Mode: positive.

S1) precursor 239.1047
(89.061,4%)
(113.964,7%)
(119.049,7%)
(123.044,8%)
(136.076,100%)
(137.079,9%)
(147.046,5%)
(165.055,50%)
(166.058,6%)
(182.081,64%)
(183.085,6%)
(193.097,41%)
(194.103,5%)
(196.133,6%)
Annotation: Fragments with one fitting formula: 123.044 C7H7O2+. Formula: undetermined. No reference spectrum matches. Observed at 0.5 min.

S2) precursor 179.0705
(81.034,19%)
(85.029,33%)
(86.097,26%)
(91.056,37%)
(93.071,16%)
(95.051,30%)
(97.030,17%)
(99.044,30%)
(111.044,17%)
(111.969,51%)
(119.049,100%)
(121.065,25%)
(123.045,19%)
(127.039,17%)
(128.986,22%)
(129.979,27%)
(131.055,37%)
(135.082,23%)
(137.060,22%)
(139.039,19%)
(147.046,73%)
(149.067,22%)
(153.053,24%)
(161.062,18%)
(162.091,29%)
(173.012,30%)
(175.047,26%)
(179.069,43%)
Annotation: Neutral losses: C2H2O to 137.060, C2H4O2 to 119.049, C3H2O3 to 93.071. Fragments with one fitting formula: 139.039 C7H7O3+, 137.060 C8H9O2+, 127.039 C6H7O3+, 123.045 C7H7O2+, 121.065 C8H9O+, 111.044 C6H7O2+, 99.044 C5H7O2+, 85.029 C4H5O2+, 81.034 C5H5O+. Formula: undetermined. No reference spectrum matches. Observed at 0.5 min.

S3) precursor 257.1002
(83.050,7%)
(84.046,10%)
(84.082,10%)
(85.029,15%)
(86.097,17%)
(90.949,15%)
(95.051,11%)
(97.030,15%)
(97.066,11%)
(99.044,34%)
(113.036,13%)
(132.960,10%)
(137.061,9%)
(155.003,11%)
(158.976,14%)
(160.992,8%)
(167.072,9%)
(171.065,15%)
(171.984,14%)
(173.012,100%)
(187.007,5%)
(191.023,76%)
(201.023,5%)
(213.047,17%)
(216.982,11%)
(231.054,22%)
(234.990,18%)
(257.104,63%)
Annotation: Fragments with one fitting formula: 99.044 C5H7O2+, 86.097 C5H12N+, 85.029 C4H5O2+. Often a marker: 86.097 (leucine or isoleucine immonium); isomers are possible. Formula: undetermined. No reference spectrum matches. Observed at 0.5 min.

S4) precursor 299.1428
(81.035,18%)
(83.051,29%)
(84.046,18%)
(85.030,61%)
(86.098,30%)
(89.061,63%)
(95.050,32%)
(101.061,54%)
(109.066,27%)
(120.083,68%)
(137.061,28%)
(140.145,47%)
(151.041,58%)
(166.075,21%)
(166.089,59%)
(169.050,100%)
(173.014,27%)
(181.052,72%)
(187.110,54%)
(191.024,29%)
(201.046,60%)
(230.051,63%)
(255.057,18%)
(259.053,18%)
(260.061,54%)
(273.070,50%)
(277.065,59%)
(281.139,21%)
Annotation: Formula: undetermined. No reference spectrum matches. Observed at 0.6 min.

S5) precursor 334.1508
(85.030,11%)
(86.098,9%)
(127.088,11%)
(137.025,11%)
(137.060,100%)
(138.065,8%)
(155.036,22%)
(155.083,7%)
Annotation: Ion formula probably C14H24NO8+. This scan alone may not settle the call. Confidence 0.83. Observed at 0.7 min.
Peak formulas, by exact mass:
- 137.060 C8H9O2+ (loss of C6H15NO6)

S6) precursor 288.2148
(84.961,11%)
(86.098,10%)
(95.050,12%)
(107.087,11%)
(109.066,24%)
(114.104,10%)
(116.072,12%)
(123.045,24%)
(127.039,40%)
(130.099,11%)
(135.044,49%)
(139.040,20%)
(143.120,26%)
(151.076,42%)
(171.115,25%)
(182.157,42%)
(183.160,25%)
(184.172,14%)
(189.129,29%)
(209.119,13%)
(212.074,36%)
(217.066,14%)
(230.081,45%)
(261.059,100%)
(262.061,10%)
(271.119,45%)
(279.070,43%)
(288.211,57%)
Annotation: Formula: undetermined. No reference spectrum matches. Observed at 1.2 min.

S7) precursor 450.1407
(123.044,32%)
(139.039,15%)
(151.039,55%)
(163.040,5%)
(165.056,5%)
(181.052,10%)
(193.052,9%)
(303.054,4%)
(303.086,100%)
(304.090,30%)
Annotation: Ion formula probably C21H24NO10+. Confidence 0.52. Observed at 1.5 min.
Candidates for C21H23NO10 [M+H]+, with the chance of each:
- O=C(O)CCC(NCc1c(O)cc(O)c2c1OC(c1ccc(O)c(O)c1)C(O)C2)C(=O)O (in silico), p=14%
- other, p=86%
Peak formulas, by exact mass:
- 303.086 C16H15O6+ (loss of C5H9NO4)
- 181.052 C12H7NO+•
- 165.056 C9H9O3+
- 151.039 C8H7O3+
- 139.039 C7H7O3+
- 123.044 C7H7O2+

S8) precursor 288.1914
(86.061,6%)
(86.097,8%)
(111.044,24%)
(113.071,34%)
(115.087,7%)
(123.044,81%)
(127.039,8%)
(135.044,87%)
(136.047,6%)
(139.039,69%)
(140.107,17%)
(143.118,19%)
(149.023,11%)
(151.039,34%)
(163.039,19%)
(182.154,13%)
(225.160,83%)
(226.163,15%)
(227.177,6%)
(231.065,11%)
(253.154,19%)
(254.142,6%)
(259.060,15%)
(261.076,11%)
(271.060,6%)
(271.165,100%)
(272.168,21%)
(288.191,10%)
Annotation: C13H26N3O4+; most likely C13H25N3O4 as [M+H]+. No structure assigned. Likely class: Carboxylic acids and derivatives. Confidence 0.87. Observed at 1.7 min.
Candidates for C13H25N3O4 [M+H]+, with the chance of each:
- Citrulline-C7:0, CCCCCCC(=O)NC(CCCNC(N)=O)C(=O)O (in silico), p=10%
- other, p=90%
Peak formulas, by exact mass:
- 288.191 C13H26N3O4+ precursor
- 271.165 C13H23N2O4+ (loss of NH3)
- 253.154 C13H21N2O3+ (loss of H2O + NH3)
- 225.160 C12H21N2O2+ (loss of CH5NO2)
- 182.154 C11H20NO+ (loss of C2H6N2O3)
- 151.039 C8H7O3+ (loss of C5H19N3O)
- 149.023 C8H5O3+ (loss of C5H21N3O)
- 143.118 C7H15N2O+ (loss of C6H11NO3)
- 140.107 C8H14NO+ (loss of C5H12N2O3)
- 139.039 C7H7O3+ (loss of C6H19N3O)
- 135.044 C8H7O2+ (loss of C5H19N3O2)
- 127.039 C6H7O3+ (loss of C7H19N3O)
- 123.044 C7H7O2+ (loss of C6H19N3O2)
- 115.087 C5H11N2O+ (loss of C8H15NO3)
- 113.071 C5H9N2O+ (loss of C8H17NO3)
- 111.044 C6H7O2+ (loss of C7H19N3O2)
- 86.097 C5H12N+

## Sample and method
Source: Homo sapiens
Instrument: Q Exactive
Preparation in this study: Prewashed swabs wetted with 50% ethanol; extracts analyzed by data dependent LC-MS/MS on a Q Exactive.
Material: skin and surface swab
Extract: 50% ethanol swab
Title: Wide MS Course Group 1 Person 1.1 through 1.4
